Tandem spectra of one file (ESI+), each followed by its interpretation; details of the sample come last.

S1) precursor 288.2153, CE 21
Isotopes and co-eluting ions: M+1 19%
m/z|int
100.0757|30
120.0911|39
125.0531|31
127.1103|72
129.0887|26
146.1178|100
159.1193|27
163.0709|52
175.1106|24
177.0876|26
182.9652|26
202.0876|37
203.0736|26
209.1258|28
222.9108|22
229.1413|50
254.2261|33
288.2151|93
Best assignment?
Neutral losses: C3H9N to 229.1413. Tentative composition C15H30NO4+. Some main peaks are unassigned, so the spectrum may be mixed. It comes off at 5.8 min.

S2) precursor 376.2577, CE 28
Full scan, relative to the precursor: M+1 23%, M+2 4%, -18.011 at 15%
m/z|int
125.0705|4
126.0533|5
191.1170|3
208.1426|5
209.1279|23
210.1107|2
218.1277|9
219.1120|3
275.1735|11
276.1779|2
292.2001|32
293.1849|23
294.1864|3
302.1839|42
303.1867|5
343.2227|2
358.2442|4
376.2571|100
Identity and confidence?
Peaks explained: 302.1839 C17H24N3O2+, 292.2001 C16H26N3O2+, 275.1735 C16H23N2O2+. Tentatively CC(C)(C)C(=O)Nc1cc(NC(=O)C(C)(C)C)cc(NC(=O)C(C)(C)C)c1 (C21H33N3O3, [M+H]+). Class: Benzene and substituted derivatives. It comes off at 5.7 min.
Candidates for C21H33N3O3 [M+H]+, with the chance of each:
CC(C)(C)C(=O)Nc1cc(NC(=O)C(C)(C)C)cc(NC(=O)C(C)(C)C)c1 52%
none of these 48%

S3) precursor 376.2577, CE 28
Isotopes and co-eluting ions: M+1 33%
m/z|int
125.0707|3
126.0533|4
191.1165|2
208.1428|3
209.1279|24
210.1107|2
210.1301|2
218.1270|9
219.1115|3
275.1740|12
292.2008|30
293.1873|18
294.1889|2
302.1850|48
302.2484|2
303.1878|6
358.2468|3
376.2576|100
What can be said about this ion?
Tentatively CC(C)(C)C(=O)Nc1cc(NC(=O)C(C)(C)C)cc(NC(=O)C(C)(C)C)c1 (C21H33N3O3, [M+H]+). Class: Benzene and substituted derivatives. It comes off at 5.9 min.
Candidates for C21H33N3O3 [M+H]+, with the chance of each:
CC(C)(C)C(=O)Nc1cc(NC(=O)C(C)(C)C)cc(NC(=O)C(C)(C)C)c1 52%
none of these 48%

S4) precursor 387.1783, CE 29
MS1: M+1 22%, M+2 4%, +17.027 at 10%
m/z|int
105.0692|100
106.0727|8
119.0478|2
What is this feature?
Tentatively Cc1ccc(C2OC3COC(c4ccc(C)cc4)OC3C(C(O)CO)O2)cc1 (C22H26O6, [M+H]+). It comes off at 5.7 min.
Candidates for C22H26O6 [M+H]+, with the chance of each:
Cc1ccc(C2OC3COC(c4ccc(C)cc4)OC3C(C(O)CO)O2)cc1 51%
Cc1ccc(C2OCC(C3OC(c4ccc(C)cc4)OC3C(O)CO)O2)cc1 5%
Cc1ccc(C2OCC(C(O)C(O)C3COC(c4ccc(C)cc4)O3)O2)cc1 4%
none of these 40%

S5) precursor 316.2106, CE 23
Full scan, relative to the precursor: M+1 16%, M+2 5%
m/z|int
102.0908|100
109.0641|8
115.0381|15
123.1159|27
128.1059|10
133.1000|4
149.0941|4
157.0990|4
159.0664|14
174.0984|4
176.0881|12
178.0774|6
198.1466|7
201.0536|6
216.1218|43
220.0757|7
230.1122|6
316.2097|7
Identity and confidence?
Ion C16H30NO5+, likely [M+H]+ of C16H29NO5; structure open. This scan alone may not settle the call. It comes off at 5.6 min.
Candidates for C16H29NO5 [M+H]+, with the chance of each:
COC(=O)CCC(=O)OCCN1C(C)(C)CC(O)CC1(C)C 31%
C=C(CC(=O)OC)OOCCN1C(C)(C)CC(O)CC1(C)C 12%
none of these 57%

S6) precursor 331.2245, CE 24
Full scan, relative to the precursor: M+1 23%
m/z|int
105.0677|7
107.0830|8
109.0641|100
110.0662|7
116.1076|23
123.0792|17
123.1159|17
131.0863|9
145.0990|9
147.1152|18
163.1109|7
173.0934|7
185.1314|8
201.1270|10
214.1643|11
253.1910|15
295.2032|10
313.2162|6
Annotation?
Tentatively hydroxyprogesterone, CC(=O)C1(O)CCC2C3CCC4=CC(=O)CCC4(C)C3CCC21C (C21H30O3, [M+H]+). Class: Steroids and steroid derivatives. This scan alone may not settle the call. It comes off at 6.0 min.
Candidates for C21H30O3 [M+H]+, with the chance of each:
hydroxyprogesterone, CC(=O)C1(O)CCC2C3CCC4=CC(=O)CCC4(C)C3CCC21C 53%
16alpha-hydroxyprogesterone, CC(=O)C1C(O)CC2C3CCC4=CC(=O)CCC4(C)C3CCC21C 10%
CC(=O)C1CCC2(O)C3CCC4=CC(=O)CCC4(C)C3CCC12C 5%
CC(=O)C1(O)CC(C)C2C3CCC4=CC(=O)CCC4C3CCC21C 4%
15beta-Hydroxyprogesterone, CC(=O)C1CC(O)C2C3CCC4=CC(=O)CCC4(C)C3CCC12C 3%
none of these 25%

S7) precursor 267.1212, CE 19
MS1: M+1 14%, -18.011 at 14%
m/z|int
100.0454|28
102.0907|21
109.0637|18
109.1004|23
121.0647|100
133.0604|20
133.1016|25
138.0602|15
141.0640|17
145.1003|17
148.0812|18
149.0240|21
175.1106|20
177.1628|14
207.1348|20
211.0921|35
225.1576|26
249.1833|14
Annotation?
Neutral losses: C6H10O4 to 121.0647. Tentative composition C14H19O5+. Some main peaks are unassigned, so the spectrum may be mixed. It comes off at 5.6 min.

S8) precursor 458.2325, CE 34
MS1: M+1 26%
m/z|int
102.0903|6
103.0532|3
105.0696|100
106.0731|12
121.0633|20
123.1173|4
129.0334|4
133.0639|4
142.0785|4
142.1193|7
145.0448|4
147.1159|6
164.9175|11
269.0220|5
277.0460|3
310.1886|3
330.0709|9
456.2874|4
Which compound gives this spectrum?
Fragments with one fitting formula: 147.1159 C11H15+, 121.0633 C8H9O+, 102.0903 C5H12NO+. No formula scored well. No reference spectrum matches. It comes off at 5.6 min.

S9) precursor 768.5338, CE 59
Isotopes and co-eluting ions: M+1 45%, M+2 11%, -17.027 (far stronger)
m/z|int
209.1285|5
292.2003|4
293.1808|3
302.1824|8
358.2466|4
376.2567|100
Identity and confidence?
Tentatively CC(C)(C)C(=O)Nc1cc(NC(=O)C(C)(C)C)cc(NC(=O)C(C)(C)C)c1 (C21H33N3O3, [2M+NH4]+). Class: Benzene and substituted derivatives. This ion alone may not settle the call. It comes off at 5.9 min.

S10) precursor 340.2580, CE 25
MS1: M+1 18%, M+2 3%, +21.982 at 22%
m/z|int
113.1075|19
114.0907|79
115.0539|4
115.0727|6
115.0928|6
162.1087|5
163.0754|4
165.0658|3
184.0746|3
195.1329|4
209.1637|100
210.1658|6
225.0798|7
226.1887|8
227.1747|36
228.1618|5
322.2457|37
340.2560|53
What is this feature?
Neutral losses: H2O to 322.2457. Ion C18H34N3O3+, likely [M+H]+ of C18H33N3O3; structure open. Class: Lactams. It comes off at 5.7 min.
Candidates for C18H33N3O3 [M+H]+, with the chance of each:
O=C1CCCCCNC(=O)CCCCCNC(=O)CCCCCN1 56%
none of these 44%

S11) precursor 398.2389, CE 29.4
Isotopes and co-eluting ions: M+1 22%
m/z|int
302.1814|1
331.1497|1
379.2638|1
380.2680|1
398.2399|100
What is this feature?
The ion is C21H33N3NaO3+. This ion alone may not settle the call. It comes off at 5.9 min.

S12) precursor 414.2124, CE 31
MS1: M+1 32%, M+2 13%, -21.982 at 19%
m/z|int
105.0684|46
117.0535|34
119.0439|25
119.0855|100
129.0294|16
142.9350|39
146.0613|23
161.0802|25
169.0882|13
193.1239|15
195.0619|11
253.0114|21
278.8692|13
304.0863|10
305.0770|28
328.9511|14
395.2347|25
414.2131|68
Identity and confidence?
Tentatively CC(C)(C)C(=O)Nc1cc(NC(=O)C(C)(C)C)cc(NC(=O)C(C)(C)C)c1 (C21H33N3O3, [M+K]+). Class: Benzene and substituted derivatives. This ion alone may not settle the call. It comes off at 5.9 min.

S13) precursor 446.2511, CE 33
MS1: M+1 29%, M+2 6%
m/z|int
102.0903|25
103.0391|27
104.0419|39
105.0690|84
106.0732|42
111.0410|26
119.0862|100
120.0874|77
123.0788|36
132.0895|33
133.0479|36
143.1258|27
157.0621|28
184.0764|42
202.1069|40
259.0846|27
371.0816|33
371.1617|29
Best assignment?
Fragments with one fitting formula: 105.0690 C8H9+, 102.0903 C5H12NO+. No formula scored well. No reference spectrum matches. It comes off at 5.6 min.

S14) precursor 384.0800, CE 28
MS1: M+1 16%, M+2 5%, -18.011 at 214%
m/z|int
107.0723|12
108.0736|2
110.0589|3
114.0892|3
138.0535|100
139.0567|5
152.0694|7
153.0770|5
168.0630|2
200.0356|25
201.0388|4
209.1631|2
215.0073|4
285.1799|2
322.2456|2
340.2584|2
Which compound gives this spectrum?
Peaks explained: 200.0356 C8H10NO3S+, 152.0694 C8H10NO2+, 138.0535 C7H8NO2+. Tentatively COc1ccnc(CS(=O)c2nc3ccc(C(O)(F)F)cc3[nH]2)c1OC or a related isomer (C16H15F2N3O4S, [M+H]+). Class: Benzimidazoles. It comes off at 5.7 min.
Candidates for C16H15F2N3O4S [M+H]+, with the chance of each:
Pantoprazole, COc1ccnc(CS(=O)c2nc3cc(OC(F)F)ccc3[nH]2)c1OC 30%
COc1ccnc(CS(=O)c2nc3ccc(C(O)(F)F)cc3[nH]2)c1OC 5%
COc1ccnc(CS(=O)n2cnc3cc(OC(F)F)ccc32)c1OC 4%
none of these 61%

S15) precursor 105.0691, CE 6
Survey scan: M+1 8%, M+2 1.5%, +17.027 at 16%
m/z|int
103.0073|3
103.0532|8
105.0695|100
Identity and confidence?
The ion is C8H9+. May be an in-source fragment. It comes off at 5.7 min.

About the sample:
Sample origin: Homo sapiens
MS platform: Agilent 6550 QTOF
Method: RPLC positive mode
Material: follicular fluid
This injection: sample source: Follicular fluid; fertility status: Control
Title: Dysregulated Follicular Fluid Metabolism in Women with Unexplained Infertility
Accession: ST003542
